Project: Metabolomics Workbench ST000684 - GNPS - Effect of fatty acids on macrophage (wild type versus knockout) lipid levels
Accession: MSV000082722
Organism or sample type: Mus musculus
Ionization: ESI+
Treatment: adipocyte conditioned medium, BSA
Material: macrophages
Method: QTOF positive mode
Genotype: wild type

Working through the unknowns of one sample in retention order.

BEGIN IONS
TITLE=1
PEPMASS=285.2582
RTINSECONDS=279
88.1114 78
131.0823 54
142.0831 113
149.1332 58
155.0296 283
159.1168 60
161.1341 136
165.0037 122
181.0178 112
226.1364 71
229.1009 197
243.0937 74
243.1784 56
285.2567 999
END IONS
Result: By mass alone: 159.1168 C12H15+, 149.1332 C11H17+. No formula scored well. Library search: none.

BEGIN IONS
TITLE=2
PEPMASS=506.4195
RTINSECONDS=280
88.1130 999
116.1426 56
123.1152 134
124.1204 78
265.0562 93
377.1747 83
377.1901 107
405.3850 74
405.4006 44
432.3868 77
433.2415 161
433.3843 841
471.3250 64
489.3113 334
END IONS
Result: By mass alone: 116.1426 C7H18N+, 88.1130 C5H14N+. No formula scored well. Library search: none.

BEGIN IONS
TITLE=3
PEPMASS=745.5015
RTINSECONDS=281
311.2571 935 C19H35O3+
337.2737 999 C21H37O3+
339.2855 42
466.3633 43
573.4812 51
685.5020 50
709.4918 61
727.5093 80
745.5068 480 C40H74O10P+ (precursor)
END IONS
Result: C40H74O10P+; most likely C40H73O10P as [M+H]+. No structure assigned.

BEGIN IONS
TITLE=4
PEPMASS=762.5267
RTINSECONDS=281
311.2574 964 C19H35O3+
337.2736 999 C21H37O3+
573.4861 53 C37H65O4+
727.4921 105 C40H72O9P+ loss of H2O + NH3
745.5033 433 C40H74O10P+ loss of NH3
762.5220 672 C40H77NO10P+ (precursor)
END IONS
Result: Best ion formula, uncertain: C40H77NO10P+.

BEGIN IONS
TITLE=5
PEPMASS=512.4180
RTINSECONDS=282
89.0601 33 C4H9O2+
133.0861 76 C6H13O3+
327.2016 324 C14H31O8+
445.4069 29
459.4072 27
463.3831 32
463.4060 29
477.4574 40
494.4504 75
495.3512 31
495.3690 44
495.3915 44 C26H55O8+ loss of NH3
495.4185 26
512.4168 999 C26H58NO8+ (precursor)
END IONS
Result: C26H58NO8+; most likely C26H54O8 as [M+NH4]+. No structure assigned. This scan alone may not settle the call.
Candidates for C26H54O8 [M+NH4]+, with the chance of each: Dodecylheptaglycol, CCCCCCCCCCCCOCCOCCOCCOCCOCCOCCOCCO 0.13 | CCCCCCCCCCC(C)OCCOCCOCCOCCOCCOCCOCCO (in silico) 0.05 | CCCCCCCC(CCCC)OCCOCCOCCOCCOCCOCCOCCO 0.04 | none of these 0.78

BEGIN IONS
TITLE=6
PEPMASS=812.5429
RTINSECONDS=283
311.2571 999 C19H35O3+
387.2884 991 C25H39O3+
623.5005 52
777.5052 115 C44H74O9P+ loss of H2O + NH3
795.5164 437 C44H76O10P+ loss of NH3
812.5432 461 C44H79NO10P+ (precursor)
END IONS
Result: Best ion formula, uncertain: C44H79NO10P+.

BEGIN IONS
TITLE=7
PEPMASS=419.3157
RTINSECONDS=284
57.0731 58
71.0866 152
85.1025 101
127.1476 130 C9H19+
149.0228 778 C8H5O3+
167.0319 38
275.1637 156 C17H23O3+
293.1745 134 C17H25O4+
419.3148 999 C26H43O4+ (precursor)
END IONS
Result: Likely Diisononyl phthalate, CC(C)CCCCCCOC(=O)c1ccccc1C(=O)OCCCCCCC(C)C or a close isomer (C26H42O4, [M+H]+). Likely class: Benzene and substituted derivatives.
Candidates for C26H42O4 [M+H]+, with the chance of each: Diisononyl phthalate, CC(C)CCCCCCOC(=O)c1ccccc1C(=O)OCCCCCCC(C)C 0.76 | Bis(3,5,5-trimethylhexyl) phthalate, CC(CCOC(=O)c1ccccc1C(=O)OCCC(C)CC(C)(C)C)CC(C)(C)C 0.08 | none of these 0.16

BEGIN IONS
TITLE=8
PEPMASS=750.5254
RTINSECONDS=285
311.2574 970 C19H35O3+
325.2738 999 C20H37O3+
339.2901 43 C21H39O3+
561.4863 57 C36H65O4+
715.4915 118 C39H72O9P+ loss of H2O + NH3
733.5013 482 C39H74O10P+ loss of NH3
END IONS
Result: C39H77NO10P+; most likely C39H73O10P as [M+NH4]+. No structure assigned.

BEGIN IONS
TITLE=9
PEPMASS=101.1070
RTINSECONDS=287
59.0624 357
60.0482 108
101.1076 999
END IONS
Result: Best ion formula, uncertain: C5H13N2+. May be an in-source fragment.

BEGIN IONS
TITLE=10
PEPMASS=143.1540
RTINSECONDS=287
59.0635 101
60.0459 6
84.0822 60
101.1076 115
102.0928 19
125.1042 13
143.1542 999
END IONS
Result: C8H19N2+; most likely C8H18N2 as [M+H]+. No structure assigned.

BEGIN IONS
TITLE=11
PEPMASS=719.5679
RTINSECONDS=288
184.0731 355 C5H15NO4P+
301.1410 22
441.2988 80 C21H46O7P+
447.3343 29 C23H48N2O4P+
465.3449 299 C23H50N2O5P+
547.4707 45
604.5416 20 C35H75NO4P+
701.5568 63 C39H78N2O6P+ loss of H2O
719.5687 999 C39H80N2O7P+ (precursor)
END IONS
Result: C39H80N2O7P+; most likely C39H79N2O7P as [M+H]+. No structure assigned.

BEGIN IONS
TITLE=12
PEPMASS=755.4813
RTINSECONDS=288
254.2491 12
311.2588 31 C19H35O3+
325.2732 34 C20H37O3+
333.2483 11
365.1514 12
413.2577 7
417.1971 11
431.2173 107
445.2338 103
596.4799 8
614.4916 30
614.5250 7
738.5593 17
755.4851 999 C39H73NaO10P+ (precursor)
END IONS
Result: Best ion formula, uncertain: C39H73NaO10P+.

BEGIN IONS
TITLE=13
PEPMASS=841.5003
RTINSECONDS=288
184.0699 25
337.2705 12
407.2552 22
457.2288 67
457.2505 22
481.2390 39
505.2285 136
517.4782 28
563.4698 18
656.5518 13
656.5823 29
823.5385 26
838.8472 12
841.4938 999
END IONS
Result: Best ion formula, uncertain: C46H75NaO10P+.

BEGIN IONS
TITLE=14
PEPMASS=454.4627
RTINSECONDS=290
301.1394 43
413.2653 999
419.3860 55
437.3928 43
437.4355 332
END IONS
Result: Best ion formula, uncertain: C29H60NO2+. Some main peaks are unassigned, so the spectrum may be mixed.

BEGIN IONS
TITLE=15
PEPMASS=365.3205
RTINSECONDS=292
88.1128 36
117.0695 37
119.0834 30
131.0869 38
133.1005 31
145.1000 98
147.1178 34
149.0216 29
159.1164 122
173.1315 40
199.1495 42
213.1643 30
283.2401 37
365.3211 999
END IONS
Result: Composition C27H41+; not identified further. This scan alone may not settle the call.

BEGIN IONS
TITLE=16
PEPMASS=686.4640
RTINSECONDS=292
149.0227 299 C8H5O3+
167.0328 70 C8H7O4+
205.0845 62 C12H13O3+
279.1587 306 C16H23O4+
391.2826 999 C24H39O4+
408.3062 43
END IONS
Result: Best ion formula, uncertain: C40H64NO8+. This ion alone may not settle the call.

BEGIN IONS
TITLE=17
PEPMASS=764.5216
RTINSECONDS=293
184.0732 73 C5H15NO4P+
311.2451 13
313.2640 14
337.2761 17 C24H35N+•
340.2914 25
383.2705 27
401.2589 19
579.5340 97 C37H71O4+
605.4863 13
605.5126 13 C38H69O5+
623.5015 135 C41H67O4+
746.5139 121 C43H73NO7P+ loss of H2O
747.5036 19
764.5241 999 C43H75NO8P+ (precursor)
END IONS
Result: Best ion formula, uncertain: C43H75NO8P+.

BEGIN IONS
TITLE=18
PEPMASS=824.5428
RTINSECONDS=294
184.0722 238 C5H15NO4P+
325.2738 999 C20H37O3+
385.2762 595 C28H35N+•
551.5032 221 C35H67O4+
683.5218 40
739.5309 48
748.5280 43 C43H75NO7P+ loss of C2H4O3
789.4992 140
806.5681 372
807.5113 350 C45H76O10P+ loss of NH3
END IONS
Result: C45H79NO10P+; most likely C45H78NO10P as [M+H]+. No structure assigned.

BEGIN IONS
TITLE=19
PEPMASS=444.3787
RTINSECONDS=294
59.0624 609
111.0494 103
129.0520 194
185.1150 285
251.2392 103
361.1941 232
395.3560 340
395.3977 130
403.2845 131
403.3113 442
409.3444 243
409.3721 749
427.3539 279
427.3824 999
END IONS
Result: Mass differences fit NH3 to 427.3539. No formula scored well. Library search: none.

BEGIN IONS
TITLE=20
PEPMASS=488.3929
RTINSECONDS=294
151.1097 43
327.2520 999 C19H35O4+
407.3536 44 C26H47O3+ loss of CH7NO3
439.3787 46
453.3513 56
453.3825 97
471.3614 94
END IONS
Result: C27H54NO6+; most likely C27H50O6 as [M+NH4]+. No structure assigned.

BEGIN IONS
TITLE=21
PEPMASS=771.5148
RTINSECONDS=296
311.2573 324 C19H35O3+
335.2494 89
337.2719 263 C21H37O3+
339.2917 84
363.2894 317 C23H39O3+
493.3596 69
493.4609 54 C32H61O3+
599.4976 65
712.4522 107
712.4790 107
713.4799 71
713.5126 59 C40H74O8P+ loss of C2H2O2
753.5117 85
771.5170 999 C42H76O10P+ (precursor)
END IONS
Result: C42H76O10P+; most likely C42H75O10P as [M+H]+. No structure assigned.

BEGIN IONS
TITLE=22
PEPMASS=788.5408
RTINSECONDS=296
184.0700 42
311.2544 479
335.2567 87 C21H35O3+
337.2722 450 C21H37O3+
339.2875 101 C21H39O3+
363.2885 309 C23H39O3+
599.4944 76
603.5328 40 C39H71O4+
730.5458 25
735.4983 25 C42H72O8P+ loss of 2 H2O + NH3
753.4694 23
753.4965 63
771.5125 280 C42H76O10P+ loss of NH3
788.5398 999 C42H79NO10P+ (precursor)
END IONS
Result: Composition C42H79NO10P+; not identified further. Likely class: Glycerophospholipids.

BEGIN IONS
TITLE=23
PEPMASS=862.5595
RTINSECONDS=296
361.2739 285 C23H37O3+
363.2894 989 C23H39O3+
385.2728 805
387.2881 392 C25H39O3+
389.3060 56 C25H41O3+
585.4833 365 C38H65O4+
673.5223 42
827.5109 102
827.5382 43
845.5281 509 C48H78O10P+ loss of NH3
862.5605 999 C48H81NO10P+ (precursor)
END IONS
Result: Best ion formula, uncertain: C48H81NO10P+.

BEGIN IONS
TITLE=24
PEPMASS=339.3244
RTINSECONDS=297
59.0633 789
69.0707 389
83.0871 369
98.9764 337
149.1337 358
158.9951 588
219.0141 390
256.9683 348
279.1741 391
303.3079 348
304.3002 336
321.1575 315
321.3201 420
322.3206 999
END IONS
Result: By mass alone: 69.0707 C5H9+. No formula scored well. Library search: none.

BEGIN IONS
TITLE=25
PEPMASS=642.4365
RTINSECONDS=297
105.0700 113 C8H9+
385.2986 65
505.3522 90 C30H49O6+
607.4045 40
625.4091 999 C38H57O7+ loss of NH3
642.4355 633 C38H60NO7+ (precursor)
END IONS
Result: Best ion formula, uncertain: C38H60NO7+.
Candidates for C38H56O7 [M+NH4]+, with the chance of each: CCCCCCCCCCCCCCCC(=O)OCC(O)C1OC(c2ccc(C)cc2)OC2COC(c3ccc(C)cc3)OC21 (in silico) 0.10 | none of these 0.90

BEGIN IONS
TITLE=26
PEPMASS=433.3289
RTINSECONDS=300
71.0880 100
85.1008 118 C6H13+
127.1491 45
141.1669 63
149.0223 422 C8H5O3+
275.1575 82
275.1705 90
289.1790 48 C18H25O3+
293.1686 73
384.3675 39
416.2116 45
416.2617 51
416.3600 41
433.3285 999 C27H45O4+ (precursor)
END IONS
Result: C27H45O4+; most likely C27H44O4 as [M+H]+. No structure assigned. This scan alone may not settle the call.
Candidates for C27H44O4 [M+H]+, with the chance of each: 2-O-decyl 1-O-nonyl benzene-1,2-dicarboxylate, CCCCCCCCCCOC(=O)c1ccccc1C(=O)OCCCCCCCCC 0.11 | none of these 0.89

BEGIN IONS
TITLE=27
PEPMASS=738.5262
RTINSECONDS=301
184.0733 119 C5H15NO4P+
285.2404 49 C17H33O3+
311.2572 859 C19H35O3+
313.2729 999 C19H37O3+
339.2890 61 C21H39O3+
533.4628 41
549.4882 54 C35H65O4+
555.4363 125 C29H64O7P+
679.4254 152
685.4794 59 C38H70O8P+ loss of 2 H2O + NH3
703.4886 145 C38H72O9P+ loss of H2O + NH3
721.5020 448 C38H74O10P+ loss of NH3
END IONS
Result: Best ion formula, uncertain: C38H77NO10P+. This ion alone may not settle the call.

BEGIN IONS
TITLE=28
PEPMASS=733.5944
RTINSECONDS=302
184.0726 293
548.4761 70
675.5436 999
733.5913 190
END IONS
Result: Formula candidates: C40H81N2O9+ 0.09. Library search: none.

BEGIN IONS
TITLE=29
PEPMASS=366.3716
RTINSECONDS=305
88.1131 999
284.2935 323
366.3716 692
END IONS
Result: Best ion formula, uncertain: C24H48NO+. This scan alone may not settle the call.
